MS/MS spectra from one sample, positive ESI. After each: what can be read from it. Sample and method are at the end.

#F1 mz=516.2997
{"ions": [[86.0973, 35, "C5H12N+"], [102.0552, 40, "C4H8NO2+"], [120.0818, 33, "C8H10N+"], [129.1019, 33, "C6H13N2O+"], [136.0781, 22], [143.0805, 54, "C6H11N2O2+"], [143.1181, 27, "C7H15N2O+"], [156.0759, 20, "C6H10N3O2+"], [157.1332, 61, "C8H17N2O+"], [159.0897, 39], [173.0917, 41, "C7H13N2O3+"], [173.1290, 20, "C8H17N2O2+"], [183.1115, 25], [185.1272, 100, "C9H17N2O2+"], [185.1615, 20], [187.1067, 25, "C8H15N2O3+"], [187.1423, 38], [197.1293, 37, "C10H17N2O2+"], [201.0847, 39], [201.1219, 43], [213.1589, 25, "C11H21N2O2+"], [215.1375, 57], [216.0996, 32], [229.1124, 24, "C5H17N4O6+"], [229.1517, 31], [240.1359, 22], [243.1304, 36, "C6H19N4O6+"], [272.1305, 27]]}
Interpretation: Likely formula C23H41N5O8 ([M+H]+, ion C23H42N5O8+). This scan alone may not settle the call. (p = 0.84). RT = 207 s

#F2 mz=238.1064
{"ions": [[84.0453, 5, "C4H6NO+"], [84.0801, 24, "C5H10N+"], [85.0831, 11], [86.0934, 7], [91.0533, 15, "C7H7+"], [93.0665, 14], [94.0455, 5], [95.0570, 8], [103.0534, 100, "C8H7+"], [110.0721, 11], [112.0762, 9, "C6H10NO+"], [112.1114, 7], [115.0856, 6], [116.0217, 7], [120.0454, 7, "C7H6NO+"], [120.0804, 88, "C8H10N+"], [121.0815, 6], [124.0385, 6, "C6H6NO2+"], [128.0584, 6], [129.1027, 9], [130.0861, 10, "C6H12NO2+"], [132.0793, 13, "C9H10N+"], [136.0787, 6], [150.0926, 7, "C9H12NO+"], [175.1214, 7], [176.0928, 5], [177.1058, 7], [195.0766, 7]]}
Interpretation: Likely formula C12H15NO4 ([M+H]+, ion C12H16NO4+). (p = 0.80). RT = 214 s.
Candidates for C12H15NO4 [M+H]+, with the chance of each: 2-[(2-methoxyacetyl)amino]-3-phenylpropanoic acid, COCC(=O)NC(Cc1ccccc1)C(=O)O, p=0.15; 2-(ethoxycarbonylamino)-3-phenylpropanoic acid, CCOC(=O)NC(Cc1ccccc1)C(=O)O, p=0.05; N-lactoyl-phenylalanine, CC(O)C(=O)NC(Cc1ccccc1)C(=O)O, p=0.04; not listed, p=0.76

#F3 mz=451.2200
{"ions": [[84.0803, 26, "C5H10N+"], [86.0965, 36, "C5H12N+"], [102.0563, 27, "C4H8NO2+"], [104.0544, 22], [110.0709, 36, "C5H8N3+"], [120.0803, 79, "C8H10N+"], [121.0770, 17, "C7H9N2+"], [127.0870, 18, "C6H11N2O+"], [129.1014, 100, "C6H13N2O+"], [130.0880, 18, "C6H12NO2+"], [136.0754, 64, "C8H10NO+"], [143.1161, 24, "C7H15N2O+"], [147.1115, 23, "C6H15N2O2+"], [155.0801, 26, "C7H11N2O2+"], [156.0777, 19, "C6H10N3O2+"], [166.0849, 24], [181.0974, 26, "C9H13N2O2+"], [183.1110, 23, "C9H15N2O2+"], [186.1196, 23], [187.1068, 24, "C8H15N2O3+"], [192.1002, 26], [195.0855, 22], [197.1299, 19, "C10H17N2O2+"], [199.1041, 34, "C4H15N4O5+"], [226.1164, 22], [227.1126, 18], [244.1672, 21], [284.1214, 26, "C12H18N3O5+"]]}
Interpretation: Best ion formula, uncertain: C21H31N4O7+. This scan alone may not settle the call. (p = 0.71). RT = 219 s

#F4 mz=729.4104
{"ions": [[86.0967, 3], [183.1125, 4], [201.1217, 5], [212.1016, 18, "C9H14N3O3+"], [213.0981, 3], [215.0996, 3], [232.1288, 9], [252.1297, 4], [270.1439, 19], [288.1540, 10], [312.1556, 7], [329.1808, 100], [330.1832, 16], [373.2394, 5], [383.2277, 6], [442.2649, 3], [729.4116, 11, "C32H57N8O11+ precursor"]]}
Interpretation: Likely formula C32H56N8O11 ([M+H]+, ion C32H57N8O11+). Class: Polypeptides. (p = 0.89). RT = 227 s

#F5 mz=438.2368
{"ions": [[84.0772, 7], [85.0446, 5], [86.0931, 13], [91.0543, 6, "C7H7+"], [119.0498, 5, "C8H7O+"], [120.0829, 6], [141.1044, 9], [147.0428, 100], [148.0468, 8], [153.0646, 5, "C7H9N2O2+"], [159.0819, 11, "C11H11O+"], [183.1467, 13], [185.1670, 8, "C10H21N2O+"], [190.1178, 5, "C7H16N3O3+"], [195.0692, 5], [199.1768, 6], [203.1123, 7], [204.1027, 30, "C12H14NO2+"], [211.1449, 10, "C11H19N2O2+"], [213.1594, 9, "C11H21N2O2+"], [215.1374, 26, "C10H19N2O3+"], [227.1734, 6, "C12H23N2O2+"], [229.1537, 22, "C11H21N2O3+"], [247.1037, 9], [275.1742, 10, "C16H23N2O2+"], [276.1446, 5], [280.1580, 6], [292.1883, 5, "C17H26NO3+"]]}
Interpretation: Tentatively Dicoumaroyl Spermidine, O=C(C=Cc1ccc(O)cc1)NCCCCNCCCNC(=O)C=Cc1ccc(O)cc1 (C25H31N3O4, [M+H]+). (p = 0.53). RT = 244 s.
Candidates for C25H31N3O4 [M+H]+, with the chance of each: Dicoumaroyl Spermidine, O=C(C=Cc1ccc(O)cc1)NCCCCNCCCNC(=O)C=Cc1ccc(O)cc1, p=0.53; not listed, p=0.47

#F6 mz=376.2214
{"ions": [[84.0782, 7], [87.0525, 12], [103.0451, 8], [104.0499, 9, "C7H6N+"], [120.0600, 8], [120.0811, 100, "C8H10N+"], [124.1091, 10], [129.1020, 6, "C6H13N2O+"], [130.0643, 11, "C9H8N+"], [132.0615, 6], [139.0485, 7, "C6H7N2O2+"], [140.0872, 6], [143.1097, 13], [144.0845, 8], [146.0981, 6, "C10H12N+"], [156.0789, 7], [159.0963, 7], [169.1321, 7, "C9H17N2O+"], [184.1054, 8], [188.0750, 13], [197.1230, 11], [211.1457, 7], [213.0360, 7], [217.1323, 10, "C13H17N2O+"], [229.1504, 7], [263.1400, 17], [264.1378, 12, "C18H18NO+"], [288.2064, 8, "C17H26N3O+"]]}
Interpretation: Likely formula C20H29N3O4 ([M+H]+, ion C20H30N3O4+). This scan alone may not settle the call. (p = 0.72). RT = 246 s.
Candidates for C20H29N3O4 [M+H]+, with the chance of each: Ile-Pro-Phe, CCC(C)C(N)C(=O)N1CCCC1C(=O)NC(Cc1ccccc1)C(=O)O, p=0.28; Leu-Pro-Phe, CC(C)CC(N)C(=O)N1CCCC1C(=O)NC(Cc1ccccc1)C(=O)O, p=0.09; not listed, p=0.63

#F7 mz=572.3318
{"ions": [[110.0711, 33], [120.0788, 85], [126.0203, 66], [129.0999, 32], [143.0786, 19], [143.1160, 100], [169.0936, 24], [171.1107, 59], [173.1273, 31], [175.1124, 20, "C12H15O+"], [183.1083, 22], [184.0687, 20], [187.1401, 20], [201.1215, 36], [205.0978, 22], [211.1424, 23], [229.1159, 29], [229.1521, 28], [272.1662, 20], [302.1437, 65, "C14H24NO4S+"], [337.2457, 26], [355.2581, 28], [441.2648, 41], [460.2506, 23, "C26H38NO4S+"], [462.2638, 20, "C26H40NO4S+"], [480.2739, 20, "C26H42NO5S+"], [514.7984, 52], [515.2914, 24]]}
Interpretation: Best ion formula, uncertain: C29H50NO8S+. This scan alone may not settle the call. (p = 0.52). RT = 257 s

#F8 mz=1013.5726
{"ions": [[337.2511, 11], [462.2654, 100], [463.2707, 29], [464.2765, 15, "C29H38NO4+"], [465.2790, 4], [478.2597, 6], [480.2767, 77], [481.2801, 20], [482.2795, 7], [496.2690, 13], [497.2721, 3], [498.2870, 79], [499.2891, 18], [500.2865, 4], [514.2817, 3], [516.2982, 42], [517.3007, 10]]}
Interpretation: Best ion formula, uncertain: C52H89N2O13S2+. This ion alone may not settle the call. (p = 0.51). RT = 262 s

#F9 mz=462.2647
{"ions": [[105.0702, 32, "C8H9+"], [107.0853, 26, "C8H11+"], [126.0210, 100, "C2H8NO3S+"], [131.0852, 21, "C10H11+"], [133.0982, 30], [135.1148, 22], [143.0843, 33, "C11H11+"], [145.0990, 41], [147.1140, 23], [157.1010, 50, "C12H13+"], [159.1113, 46], [169.1007, 23, "C13H13+"], [183.1140, 29], [185.0926, 26], [185.1286, 66], [199.1449, 63], [201.1619, 21, "C15H21+"], [208.0625, 47], [209.1309, 73, "C16H17+"], [211.1491, 35], [213.1606, 36], [225.1612, 31, "C17H21+"], [227.1423, 54, "C16H19O+"], [241.1941, 24, "C18H25+"], [295.2327, 27], [319.2399, 55, "C24H31+"], [337.2505, 57, "C24H33O+"], [462.2621, 38, "C26H40NO4S+ precursor"]]}
Interpretation: Best ion formula, uncertain: C26H40NO4S+. (p = 0.64). RT = 265 s

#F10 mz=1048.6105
{"ions": [[244.1273, 3], [319.2329, 5], [337.2598, 7], [338.2489, 4], [462.2641, 100], [463.2645, 14], [464.2665, 9], [480.2755, 53], [481.2801, 26], [482.2874, 11], [498.2849, 70], [499.2915, 25], [500.2755, 9], [516.2953, 65], [517.2994, 8], [518.3047, 6], [531.2788, 4], [532.3014, 5], [533.3221, 15], [538.2145, 6], [538.2833, 10], [539.2983, 5], [548.3373, 5], [1013.5862, 4, "C52H89N2O13S2+"], [1031.5936, 17, "C52H91N2O14S2+"], [1032.5986, 14], [1033.5947, 7], [1034.5679, 6]]}
Interpretation: Best ion formula, uncertain: C52H94N3O14S2+. This ion alone may not settle the call. (p = 0.87). RT = 270 s

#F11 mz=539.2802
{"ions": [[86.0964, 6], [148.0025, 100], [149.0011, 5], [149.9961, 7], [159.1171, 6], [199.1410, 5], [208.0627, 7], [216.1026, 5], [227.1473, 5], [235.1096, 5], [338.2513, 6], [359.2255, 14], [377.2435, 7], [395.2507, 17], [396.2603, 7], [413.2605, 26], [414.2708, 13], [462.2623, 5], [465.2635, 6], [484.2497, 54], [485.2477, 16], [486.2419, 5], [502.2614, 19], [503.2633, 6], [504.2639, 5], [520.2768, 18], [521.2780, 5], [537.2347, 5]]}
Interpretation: [M+Na]+ of C26H45NO7S; a weak lead is Taurocholic acid, CC(CCC(=O)NCCS(=O)(=O)O)C1CCC2C3C(O)CC4CC(O)CCC4(C)C3CC(O)C12C or something close to it. What was isolated is the M+1 isotope of that ion. (p = 0.61). RT = 275 s

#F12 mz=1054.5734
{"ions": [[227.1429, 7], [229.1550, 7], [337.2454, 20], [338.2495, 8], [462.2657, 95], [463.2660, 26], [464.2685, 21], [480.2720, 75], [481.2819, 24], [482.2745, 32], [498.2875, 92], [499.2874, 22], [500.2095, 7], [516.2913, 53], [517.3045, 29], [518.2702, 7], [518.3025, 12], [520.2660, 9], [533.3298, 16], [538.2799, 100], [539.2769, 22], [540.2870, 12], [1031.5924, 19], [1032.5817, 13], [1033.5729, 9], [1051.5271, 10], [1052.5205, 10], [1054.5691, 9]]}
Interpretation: Composition C52H90N2NaO14S2+; not identified further. What was isolated is the M+1 isotope of that ion. (p = 0.98). RT = 275 s

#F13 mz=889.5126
{"ions": [[129.1028, 5, "C6H13N2O+"], [227.1716, 11, "C8H19N8+"], [263.1387, 5], [302.1476, 100], [303.1501, 15], [312.2233, 6, "C11H30N5O5+"], [326.2397, 35, "C12H32N5O5+"], [327.2448, 5], [337.2496, 4], [362.2001, 8], [376.2235, 10], [390.2404, 7], [397.3134, 6], [425.3082, 32], [426.3125, 7], [444.2823, 6], [462.2596, 12], [465.2131, 37], [466.2084, 12], [475.2850, 13], [489.3023, 29], [490.3071, 9], [560.3809, 13], [564.2759, 5], [588.3707, 36], [589.3753, 12], [887.4252, 12], [889.5132, 7, "C47H69N8O9+ precursor"]]}
Interpretation: [M+H]+ of C47H68N8O9; a weak lead is CC(C)CC(N)C(=O)NC(CC(C)C)C(=O)NC(C(=O)NC(C(=O)NC(Cc1ccc(O)cc1)C(=O)N1CCCC1C(=O)NC(Cc1c[nH]c2ccccc12)C(=O)O)C(C)C)C(C)C or something close to it. Class: Polypeptides. (p = 0.65). RT = 283 s.
Candidates for C47H68N8O9 [M+H]+, with the chance of each: CC(C)CC(N)C(=O)NC(CC(C)C)C(=O)NC(C(=O)NC(C(=O)NC(Cc1ccc(O)cc1)C(=O)N1CCCC1C(=O)NC(Cc1c[nH]c2ccccc12)C(=O)O)C(C)C)C(C)C, p=0.65; not listed, p=0.35

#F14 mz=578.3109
{"ions": [[86.0951, 15, "C5H12N+"], [110.0709, 11], [126.0210, 10, "C2H8NO3S+"], [129.1029, 15], [136.0759, 9, "C8H10NO+"], [147.1141, 10], [148.0011, 100], [183.1483, 13], [199.1476, 10], [201.1258, 9], [270.1905, 9, "C15H28NOS+"], [377.2818, 12], [379.3081, 12], [395.2895, 9, "C25H40NaO2+"], [398.2816, 14], [416.2870, 40, "C22H42NO4S+"], [434.2980, 11], [505.3139, 15], [522.3246, 11], [524.2821, 56], [525.2844, 28], [526.2845, 11], [542.2901, 89], [543.2910, 17], [544.2911, 26], [560.3049, 17, "C29H47NNaO6S+"], [561.2897, 13, "C29H46NaO7S+"], [578.3076, 13, "C29H49NNaO7S+ precursor"]]}
Interpretation: Best ion formula, uncertain: C29H49NNaO7S+. (p = 0.80). RT = 290 s

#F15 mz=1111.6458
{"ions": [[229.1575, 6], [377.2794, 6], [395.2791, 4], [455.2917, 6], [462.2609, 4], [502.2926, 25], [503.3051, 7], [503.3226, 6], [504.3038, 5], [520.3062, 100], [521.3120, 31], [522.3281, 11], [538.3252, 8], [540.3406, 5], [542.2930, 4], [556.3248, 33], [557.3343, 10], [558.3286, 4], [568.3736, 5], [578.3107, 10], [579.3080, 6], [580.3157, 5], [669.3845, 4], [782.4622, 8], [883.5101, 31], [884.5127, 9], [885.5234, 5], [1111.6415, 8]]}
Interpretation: Composition C58H99N2O14S2+; not identified further. This ion alone may not settle the call. Some main peaks are unassigned, so the spectrum may be mixed. RT = 292 s

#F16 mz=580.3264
{"ions": [[84.0783, 10], [86.0970, 8, "C5H12N+"], [102.0570, 10], [110.0712, 9], [120.0835, 8, "C5H14NS+"], [129.1008, 24], [148.0023, 100], [156.0760, 13], [187.1068, 8], [193.1155, 11], [198.1298, 10], [199.1043, 8], [200.1397, 14, "C12H19NNa+"], [211.1444, 10], [215.1361, 11], [227.1186, 8], [230.1091, 9], [400.2385, 8, "C17H38NO7S+"], [418.3053, 8], [419.2681, 9], [524.2805, 12], [525.2783, 9], [526.2964, 25], [542.2768, 18], [543.2898, 9], [544.3047, 27], [545.3179, 18], [578.3040, 13]]}
Interpretation: Best ion formula, uncertain: C29H51NNaO7S+. This scan alone may not settle the call. (p = 0.83). RT = 295 s

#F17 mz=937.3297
{"ions": [[86.0864, 4], [112.1069, 4], [120.0862, 4], [129.1005, 4], [133.0936, 4], [177.1263, 4, "C12H17O+"], [201.1183, 6], [227.0969, 4], [229.1505, 10], [231.1150, 4], [231.1418, 4], [239.1063, 4], [299.1000, 7], [299.1378, 44], [300.0901, 5], [300.1357, 12], [339.2532, 4], [464.2803, 40], [465.2829, 14], [466.2686, 7], [475.1689, 100], [476.1694, 20], [482.2920, 9], [493.2492, 4], [507.2532, 4], [536.3046, 5], [564.3489, 4], [937.3410, 6, "C45H53N4O18+ precursor"]]}
Interpretation: Best ion formula, uncertain: C45H53N4O18+. (p = 0.59). RT = 301 s.
Candidates for C45H52N4O18 [M+H]+, with the chance of each: Bilirubin diglucuronide, C=CC1=C(C)C(=Cc2[nH]c(Cc3[nH]c(C=C4NC(=O)C(C)=C4C=C)c(C)c3CCC(=O)OC3OC(C(=O)O)C(O)C(O)C3O)c(CCC(=O)OC3OC(C(=O)O)C(O)C(O)C3O)c2C)NC1=O, p=0.36; not listed, p=0.64

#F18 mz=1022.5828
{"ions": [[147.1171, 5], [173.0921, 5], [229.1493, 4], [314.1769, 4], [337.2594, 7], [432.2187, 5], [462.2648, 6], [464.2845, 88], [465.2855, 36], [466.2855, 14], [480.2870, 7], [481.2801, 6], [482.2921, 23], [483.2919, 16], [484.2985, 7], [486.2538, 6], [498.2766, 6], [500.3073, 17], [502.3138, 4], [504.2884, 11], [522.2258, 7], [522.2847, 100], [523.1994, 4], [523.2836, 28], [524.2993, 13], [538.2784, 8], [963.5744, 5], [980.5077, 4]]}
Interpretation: Composition C52H90N2NaO12S2+; not identified further. What was isolated is the M+1 isotope of that ion. (p = 0.92). RT = 303 s

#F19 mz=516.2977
{"ions": [[120.0826, 7], [126.0210, 19, "C2H8NO3S+"], [161.1321, 5, "C12H17+"], [165.0909, 6, "C10H13O2+"], [175.1460, 6], [201.1586, 7], [208.0637, 18, "C7H14NO4S+"], [209.1257, 6], [213.1619, 8, "C16H21+"], [227.1412, 7, "C16H19O+"], [227.1780, 4, "C17H23+"], [241.1933, 5, "C18H25+"], [259.1748, 5, "C14H27O2S+"], [288.1257, 7, "C13H22NO4S+"], [314.1399, 5, "C15H24NO4S+"], [319.2419, 11], [320.2424, 5], [337.2502, 38, "C24H33O+"], [338.2523, 7], [339.2669, 12, "C24H35O+"], [340.2701, 7, "C20H38NOS+"], [343.1838, 5], [462.2645, 66, "C26H40NO4S+"], [463.2653, 17], [464.2792, 100], [465.2829, 22], [480.2773, 13, "C26H42NO5S+"], [482.2868, 7]]}
Interpretation: Composition C26H46NO7S+; not identified further. Class: Steroids and steroid derivatives. (p = 0.96). RT = 305 s

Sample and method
Organism or sample type: Mus musculus
Instrument: maXis
Background: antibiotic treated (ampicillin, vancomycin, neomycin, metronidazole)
Health: healthy
Material: duodenum
Extract: methanol-water (7:3)
Treatment: gavage of Taurocholic acid
Method: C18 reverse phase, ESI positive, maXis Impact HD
Data set: Antibiotic Mice All Tissue
